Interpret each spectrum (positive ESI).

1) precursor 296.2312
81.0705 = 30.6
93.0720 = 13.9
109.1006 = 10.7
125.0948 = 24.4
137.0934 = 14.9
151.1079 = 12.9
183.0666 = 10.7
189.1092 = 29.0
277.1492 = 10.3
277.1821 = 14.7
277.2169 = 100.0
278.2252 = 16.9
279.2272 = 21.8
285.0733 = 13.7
Small ions: 109.1006 C8H13+, 81.0705 C6H9+. tR 4.5 min.

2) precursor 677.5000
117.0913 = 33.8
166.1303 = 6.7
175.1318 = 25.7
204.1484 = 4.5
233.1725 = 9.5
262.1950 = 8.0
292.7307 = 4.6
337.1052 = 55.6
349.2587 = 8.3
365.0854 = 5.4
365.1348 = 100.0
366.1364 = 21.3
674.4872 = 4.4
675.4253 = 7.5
Ion formula probably C40H69O8+. A better scan would help confirm this. tR 8.0 min.

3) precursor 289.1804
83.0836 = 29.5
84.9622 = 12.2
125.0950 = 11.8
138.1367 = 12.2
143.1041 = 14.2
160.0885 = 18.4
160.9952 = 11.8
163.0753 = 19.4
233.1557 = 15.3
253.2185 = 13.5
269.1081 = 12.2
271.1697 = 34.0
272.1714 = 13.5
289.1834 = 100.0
Mass differences fit H2O to 271.1697. tR 4.7 min.

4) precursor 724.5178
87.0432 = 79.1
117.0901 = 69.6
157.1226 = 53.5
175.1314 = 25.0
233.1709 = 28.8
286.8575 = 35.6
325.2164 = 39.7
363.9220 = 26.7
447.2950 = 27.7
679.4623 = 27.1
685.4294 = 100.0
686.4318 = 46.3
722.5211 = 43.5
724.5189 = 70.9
Small ions: 157.1226 C9H17O2+, 87.0432 C4H7O2+. tR 10.8 min.

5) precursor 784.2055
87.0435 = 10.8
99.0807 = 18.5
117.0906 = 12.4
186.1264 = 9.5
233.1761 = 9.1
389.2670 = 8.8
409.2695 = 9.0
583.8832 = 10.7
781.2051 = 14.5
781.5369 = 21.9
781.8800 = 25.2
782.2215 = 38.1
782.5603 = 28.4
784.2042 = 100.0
Small ions: 99.0807 C6H11O+, 87.0435 C4H7O2+. tR 9.7 min.

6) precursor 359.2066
105.0349 = 17.1
125.0996 = 11.3
141.0938 = 7.6
143.1068 = 10.6 C8H15O2+
153.0907 = 26.7 C9H13O2+
163.0746 = 100.0 C10H11O2+ (loss of C8H20O5)
164.0754 = 9.2
244.0847 = 8.3
272.8559 = 7.6
289.1764 = 8.3
323.1877 = 11.1
325.1381 = 9.0
336.9652 = 9.9
341.1952 = 7.8 C18H29O6+ (loss of H2O)
Ion formula probably C18H31O7+. The call may need more than this one scan. Confidence 0.53. tR 3.5 min.

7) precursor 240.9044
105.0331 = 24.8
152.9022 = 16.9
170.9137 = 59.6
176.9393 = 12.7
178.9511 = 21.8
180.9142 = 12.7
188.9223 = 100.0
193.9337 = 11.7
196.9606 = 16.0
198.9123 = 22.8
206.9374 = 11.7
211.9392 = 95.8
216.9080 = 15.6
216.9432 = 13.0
Likely inorganic or metal-containing ion. Confidence 0.65. tR 11.2 min.

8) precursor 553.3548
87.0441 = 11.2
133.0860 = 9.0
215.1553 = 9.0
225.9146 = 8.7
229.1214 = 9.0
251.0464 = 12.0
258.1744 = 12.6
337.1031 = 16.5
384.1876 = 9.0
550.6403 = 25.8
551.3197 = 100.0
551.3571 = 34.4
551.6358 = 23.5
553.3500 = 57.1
Small ions: 133.0860 C6H13O3+, 87.0441 C4H7O2+. tR 7.7 min.

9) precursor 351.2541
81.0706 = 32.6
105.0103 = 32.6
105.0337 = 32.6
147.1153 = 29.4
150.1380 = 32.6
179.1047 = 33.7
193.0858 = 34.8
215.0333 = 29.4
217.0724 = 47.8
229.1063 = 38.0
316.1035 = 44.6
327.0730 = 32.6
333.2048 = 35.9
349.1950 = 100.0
Small ions: 81.0706 C6H9+. tR 4.2 min.

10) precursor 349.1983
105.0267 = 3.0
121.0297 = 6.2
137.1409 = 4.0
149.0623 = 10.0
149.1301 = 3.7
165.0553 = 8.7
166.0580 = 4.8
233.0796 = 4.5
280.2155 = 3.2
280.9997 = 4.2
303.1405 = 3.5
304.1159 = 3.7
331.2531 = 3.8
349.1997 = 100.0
No annotation. tR 5.4 min.

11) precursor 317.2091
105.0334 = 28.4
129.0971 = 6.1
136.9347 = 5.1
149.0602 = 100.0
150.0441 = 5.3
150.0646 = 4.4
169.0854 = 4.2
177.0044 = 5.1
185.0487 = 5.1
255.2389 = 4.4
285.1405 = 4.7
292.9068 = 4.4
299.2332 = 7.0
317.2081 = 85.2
Formula candidates: C20H29O3+ 0.11. tR 6.9 min.

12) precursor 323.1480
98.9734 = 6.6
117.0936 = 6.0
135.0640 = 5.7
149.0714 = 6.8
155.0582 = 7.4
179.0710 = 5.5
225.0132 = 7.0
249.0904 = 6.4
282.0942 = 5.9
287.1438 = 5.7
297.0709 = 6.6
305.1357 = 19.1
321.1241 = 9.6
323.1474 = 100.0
Ion formula probably C17H23O6+. The call may need more than this one scan. tR 2.7 min.

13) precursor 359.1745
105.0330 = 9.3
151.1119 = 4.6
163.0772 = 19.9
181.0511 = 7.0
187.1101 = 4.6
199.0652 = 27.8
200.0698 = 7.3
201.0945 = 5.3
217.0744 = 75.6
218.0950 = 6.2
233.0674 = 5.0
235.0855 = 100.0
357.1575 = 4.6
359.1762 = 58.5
Formula candidates: C15H27N4O4S+ 0.09. tR 2.6 min.

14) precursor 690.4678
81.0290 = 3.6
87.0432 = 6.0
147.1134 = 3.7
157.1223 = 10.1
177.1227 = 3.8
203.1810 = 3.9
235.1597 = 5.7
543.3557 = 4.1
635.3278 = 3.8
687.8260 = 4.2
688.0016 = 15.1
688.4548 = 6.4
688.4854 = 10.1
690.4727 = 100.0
Small ions: 157.1223 C9H17O2+, 87.0432 C4H7O2+. tR 8.7 min.

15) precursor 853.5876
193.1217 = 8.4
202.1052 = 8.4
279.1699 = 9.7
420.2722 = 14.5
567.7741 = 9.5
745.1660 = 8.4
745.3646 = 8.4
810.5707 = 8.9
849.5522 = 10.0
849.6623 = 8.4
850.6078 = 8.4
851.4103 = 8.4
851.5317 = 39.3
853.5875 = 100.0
Not annotated. tR 7.1 min.

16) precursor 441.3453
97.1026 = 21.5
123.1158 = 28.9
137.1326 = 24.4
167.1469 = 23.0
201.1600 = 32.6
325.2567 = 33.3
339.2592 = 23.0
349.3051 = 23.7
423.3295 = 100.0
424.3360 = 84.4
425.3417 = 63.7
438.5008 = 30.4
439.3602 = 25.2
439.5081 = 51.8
Small ions: 137.1326 C10H17+, 123.1158 C9H15+. tR 7.4 min.

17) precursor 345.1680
105.0323 = 19.7 C7H5O+
109.1010 = 25.1 C8H13+
115.0453 = 5.6
137.0970 = 6.6
160.0827 = 5.8
163.0401 = 6.4
163.0755 = 100.0 C10H11O2+ (loss of C10H14O3)
164.0818 = 14.2
189.1133 = 11.0
203.0356 = 5.8
210.1199 = 6.2
263.1262 = 7.1 C15H19O4+ (loss of C5H6O)
309.2047 = 14.2
345.1671 = 51.7 C20H25O5+ precursor
Ion formula probably C20H25O5+. Confidence 0.52. tR 5.1 min.

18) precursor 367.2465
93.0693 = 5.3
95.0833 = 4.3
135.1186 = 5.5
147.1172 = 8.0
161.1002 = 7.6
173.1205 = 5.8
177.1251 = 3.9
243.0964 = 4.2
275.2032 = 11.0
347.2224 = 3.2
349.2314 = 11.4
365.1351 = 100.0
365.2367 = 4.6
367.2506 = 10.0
Ion formula probably C21H35O5+. A better scan would help confirm this. Much of the strong signal is not assigned to this ion. tR 4.5 min.

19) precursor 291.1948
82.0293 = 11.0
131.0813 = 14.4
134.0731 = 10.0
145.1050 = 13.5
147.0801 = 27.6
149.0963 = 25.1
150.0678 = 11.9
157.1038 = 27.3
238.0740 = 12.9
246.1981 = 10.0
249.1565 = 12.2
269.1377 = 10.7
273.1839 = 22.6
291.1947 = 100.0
Composition C18H27O3+; not identified further. tR 4.4 min.

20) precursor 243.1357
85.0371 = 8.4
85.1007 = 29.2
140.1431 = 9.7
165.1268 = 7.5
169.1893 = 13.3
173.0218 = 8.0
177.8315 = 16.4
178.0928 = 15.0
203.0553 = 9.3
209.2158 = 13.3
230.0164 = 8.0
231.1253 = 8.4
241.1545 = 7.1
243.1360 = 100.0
Small ions: 140.1431 C9H18N+, 85.1007 C6H13+. tR 5.6 min.

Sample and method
Acquired on: maXis
Run details: run type: blank
Dataset: Danone fermentation study
Repository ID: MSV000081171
